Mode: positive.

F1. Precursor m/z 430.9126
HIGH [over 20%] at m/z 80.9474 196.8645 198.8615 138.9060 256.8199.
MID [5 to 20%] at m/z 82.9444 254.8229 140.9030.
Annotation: Likely inorganic or metal-containing ion. (p = 0.80). Elutes at 35 s.

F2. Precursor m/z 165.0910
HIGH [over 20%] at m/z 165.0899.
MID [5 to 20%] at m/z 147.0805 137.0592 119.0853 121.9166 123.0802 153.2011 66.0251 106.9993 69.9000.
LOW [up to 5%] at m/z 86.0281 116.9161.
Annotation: [M+H]+ of C10H12O2; best candidate, uncertain: Thymoquinone, CC1=CC(=O)C(C(C)C)=CC1=O. Elutes at 20 s.

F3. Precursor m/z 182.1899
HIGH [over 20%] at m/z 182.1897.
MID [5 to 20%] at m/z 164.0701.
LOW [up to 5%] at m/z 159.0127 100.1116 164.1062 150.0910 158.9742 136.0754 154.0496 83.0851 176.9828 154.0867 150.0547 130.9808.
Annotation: Tentative composition C12H24N+. Elutes at 55 s.

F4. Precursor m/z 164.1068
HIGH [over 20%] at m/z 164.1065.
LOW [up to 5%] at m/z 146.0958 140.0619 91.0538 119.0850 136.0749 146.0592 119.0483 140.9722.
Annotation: [M+H]+ of C10H13NO; best candidate, uncertain: Methcathinone, CNC(C)C(=O)c1ccccc1. (p = 0.57). Elutes at 43 s.
Fragment ions: 164.1065 precursor | 146.0958 C10H12N+ (H2O lost) | 136.0749 C8H10NO+ (C2H4 lost) | 119.0850 C9H11+ (CH3NO lost) | 119.0483 C8H7O+ (C2H7N lost) | 91.0538 C7H7+ (C3H7NO lost)
Possible structures for C10H13NO [M+H]+ (probability): 0.57 Methcathinone, CNC(C)C(=O)c1ccccc1 | 0.43 none of these

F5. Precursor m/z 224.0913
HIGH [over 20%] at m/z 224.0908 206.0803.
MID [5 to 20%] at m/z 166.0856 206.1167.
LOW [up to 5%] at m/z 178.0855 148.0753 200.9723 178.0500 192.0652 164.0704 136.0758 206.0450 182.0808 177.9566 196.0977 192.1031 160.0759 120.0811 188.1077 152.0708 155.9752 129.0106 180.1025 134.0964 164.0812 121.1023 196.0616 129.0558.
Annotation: Likely formula C11H13NO4 ([M+H]+, ion C11H14NO4+). (p = 0.72). Elutes at 54 s.
Fragment ions: 224.0908 precursor | 206.0803 C11H12NO3+ (H2O lost) | 192.0652 C10H10NO3+ (CH4O lost) | 182.0808 C9H12NO3+ (C2H2O lost) | 178.0855 C10H12NO2+ (CH2O2 lost) | 178.0500 C9H8NO3+ (C2H6O lost) | 166.0856 C9H12NO2+ (C2H2O2 lost) | 164.0704 C9H10NO2+ (C2H4O2 lost) | 160.0759 C10H10NO+ (CH2O2 + H2O lost) | 152.0708 C8H10NO2+ (C3H4O2 lost) | 148.0753 C9H10NO+ (C2H4O3 lost) | 136.0758 C8H10NO+ (C3H4O3 lost) | 120.0811 C8H10N+

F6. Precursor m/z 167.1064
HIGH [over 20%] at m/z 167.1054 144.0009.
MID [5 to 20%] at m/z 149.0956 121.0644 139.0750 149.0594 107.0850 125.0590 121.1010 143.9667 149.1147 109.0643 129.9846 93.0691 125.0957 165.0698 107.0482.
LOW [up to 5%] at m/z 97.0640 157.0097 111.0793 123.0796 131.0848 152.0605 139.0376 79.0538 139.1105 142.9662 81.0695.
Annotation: Likely formula C10H14O2 ([M+H]+, ion C10H15O2+). (p = 0.92). Elutes at 45 s.
Fragment ions: 167.1054 precursor | 149.0956 C10H13O+ (H2O lost) | 139.1105 C9H15O+ (CO lost) | 139.0750 C8H11O2+ (C2H4 lost) | 131.0848 C10H11+ (2 H2O lost) | 125.0957 C8H13O+ (C2H2O lost) | 125.0590 C7H9O2+ (C3H6 lost) | 123.0796 C8H11O+ (C2H4O lost) | 121.1010 C9H13+ (CH2O2 lost) | 121.0644 C8H9O+ (C2H6O lost) | 111.0793 C7H11O+ (C3H4O lost) | 109.0643 C7H9O+ (C3H6O lost) | 107.0850 C8H11+ (C2H4O2 lost) | 107.0482 C7H7O+ (C3H8O lost) | 97.0640 C6H9O+ (C4H6O lost) | 93.0691 C7H9+ (C3H6O2 lost) | 81.0695 C6H9+ (C4H6O2 lost) | 79.0538 C6H7+ (C4H8O2 lost)
Possible structures for C10H14O2 [M+H]+ (probability): 0.04 Camphorquinone, CC12CCC(C(=O)C1=O)C2(C)C | 0.04 Oxocamphor, CC1(C)C2CCC1(C=O)C(=O)C2 | 0.04 C=C(C)C1CC(=O)C2(C)OC2C1 | 0.03 6a-hydroxy-3,6-dimethyl-1,3,3a,4-tetrahydropentalen-2-one, CC1=CCC2C(C)C(=O)CC12O | 0.85 none of these

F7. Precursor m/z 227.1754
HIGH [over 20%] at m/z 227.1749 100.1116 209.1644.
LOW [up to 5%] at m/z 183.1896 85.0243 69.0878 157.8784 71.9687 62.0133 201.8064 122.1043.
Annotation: Likely formula C12H22N2O2 ([M+H]+, ion C12H23N2O2+). This scan alone may not settle the call. (p = 0.78). Elutes at 17 s.
Fragment ions: 227.1749 precursor | 209.1644 C12H21N2O+ (H2O lost) | 100.1116 C6H14N+

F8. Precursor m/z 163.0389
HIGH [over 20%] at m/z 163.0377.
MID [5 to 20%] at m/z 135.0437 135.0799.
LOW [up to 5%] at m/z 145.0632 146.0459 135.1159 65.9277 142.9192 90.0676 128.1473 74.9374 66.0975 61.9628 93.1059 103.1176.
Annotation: Tentative composition C9H7O3+. Possibly formed in the source. Elutes at 22 s.

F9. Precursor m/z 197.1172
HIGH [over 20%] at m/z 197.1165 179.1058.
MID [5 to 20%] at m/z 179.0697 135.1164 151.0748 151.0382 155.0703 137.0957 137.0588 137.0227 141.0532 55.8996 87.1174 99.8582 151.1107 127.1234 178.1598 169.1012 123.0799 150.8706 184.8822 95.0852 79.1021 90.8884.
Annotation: Tentative composition C11H17O3+. (p = 0.76). Elutes at 9 s.
Fragment ions: 197.1165 precursor | 179.1058 C11H15O2+ (H2O lost) | 155.0703 C8H11O3+ (C3H6 lost) | 151.1107 C10H15O+ (CH2O2 lost) | 151.0748 C9H11O2+ (C2H6O lost) | 141.0532 C7H9O3+ (C4H8 lost) | 137.0957 C9H13O+ (C2H4O2 lost) | 137.0588 C8H9O2+ (C3H8O lost) | 135.1164 C10H15+ (CH2O3 lost) | 123.0799 C8H11O+ (C3H6O2 lost) | 95.0852 C7H11+
Possible structures for C11H16O3 [M+H]+ (probability): 0.19 Loliolide, CC1(C)CC(O)CC2(C)OC(=O)C=C12 | 0.81 none of these

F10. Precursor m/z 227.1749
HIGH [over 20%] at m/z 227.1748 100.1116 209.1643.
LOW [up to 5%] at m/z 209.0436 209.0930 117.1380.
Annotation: [M+H]+ of C12H22N2O2; best candidate, uncertain: 1,8-diazacyclotetradecane-2,7-dione, O=C1CCCCC(=O)NCCCCCCN1. (p = 0.63). Elutes at 58 s.
Fragment ions: 227.1748 precursor | 209.1643 C12H21N2O+ (H2O lost) | 100.1116 C6H14N+
Possible structures for C12H22N2O2 [M+H]+ (probability): 0.63 1,8-diazacyclotetradecane-2,7-dione, O=C1CCCCC(=O)NCCCCCCN1 | 0.37 none of these

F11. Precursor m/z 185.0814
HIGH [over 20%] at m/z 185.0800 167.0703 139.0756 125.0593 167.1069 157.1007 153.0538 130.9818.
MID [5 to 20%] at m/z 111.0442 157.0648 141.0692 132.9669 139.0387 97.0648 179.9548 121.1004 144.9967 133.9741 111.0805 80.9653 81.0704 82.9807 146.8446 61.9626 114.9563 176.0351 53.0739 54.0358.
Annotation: Neutral losses: H2O to 167.0703, CH2O2 to 139.0756, C2H6O to 139.0387, C2H4O2 to 125.0593. Low-mass fragments fit 153.0538 C8H9O3+, 141.0692 C11H9+, 139.0387 C7H7O3+, 125.0593 C7H9O2+, 121.1004 C9H13+, 111.0805 C7H11O+, 97.0648 C6H9O+. Elutes at 49 s.

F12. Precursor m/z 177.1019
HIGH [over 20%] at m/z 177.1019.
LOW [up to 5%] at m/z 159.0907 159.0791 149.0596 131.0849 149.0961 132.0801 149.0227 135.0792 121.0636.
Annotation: Tentative composition C10H13N2O+. Elutes at 52 s.

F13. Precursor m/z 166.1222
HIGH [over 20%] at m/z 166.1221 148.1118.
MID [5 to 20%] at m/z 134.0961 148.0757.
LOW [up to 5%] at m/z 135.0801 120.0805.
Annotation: Ion formula C10H16NO+; adduct and structure open. This scan alone may not settle the call. (p = 0.98). Elutes at 37 s.
Fragment ions: 166.1221 precursor | 148.1118 C10H14N+ (H2O lost) | 134.0961 C9H12N+ (CH4O lost)

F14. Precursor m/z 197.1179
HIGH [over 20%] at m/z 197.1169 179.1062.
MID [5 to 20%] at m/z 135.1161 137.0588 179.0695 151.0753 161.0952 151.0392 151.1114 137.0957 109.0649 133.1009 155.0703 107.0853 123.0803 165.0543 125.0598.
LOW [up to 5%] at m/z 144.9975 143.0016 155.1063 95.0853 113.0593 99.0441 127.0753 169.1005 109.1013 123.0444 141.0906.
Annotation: Neutral losses: H2O to 179.1062, CH2O2 to 151.1114, C2H6O to 151.0753, C2H4O2 to 137.0957. Low-mass fragments fit 169.1005 C13H13+, 155.1063 C9H15O2+, 151.1114 C10H15O+, 151.0753 C9H11O2+, 141.0906 C8H13O2+, 137.0957 C9H13O+, 135.1161 C10H15+, 133.1009 C10H13+, 127.0753 C7H11O2+, 123.0803 C8H11O+, 113.0593 C6H9O2+, 107.0853 C8H11+, 99.0441 C5H7O2+, 95.0853 C7H11+. Elutes at 48 s.

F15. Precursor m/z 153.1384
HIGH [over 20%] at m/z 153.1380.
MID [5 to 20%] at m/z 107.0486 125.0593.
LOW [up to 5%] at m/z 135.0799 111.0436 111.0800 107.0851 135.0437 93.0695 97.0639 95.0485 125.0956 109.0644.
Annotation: Tentative composition C9H17N2+. The call may need more than this one scan. Elutes at 41 s.

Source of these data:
Source given for the study: environmental samples
Mass spectrometer: LTQ Orbitrap Elite
Material: sea spray aerosol on filter
Study: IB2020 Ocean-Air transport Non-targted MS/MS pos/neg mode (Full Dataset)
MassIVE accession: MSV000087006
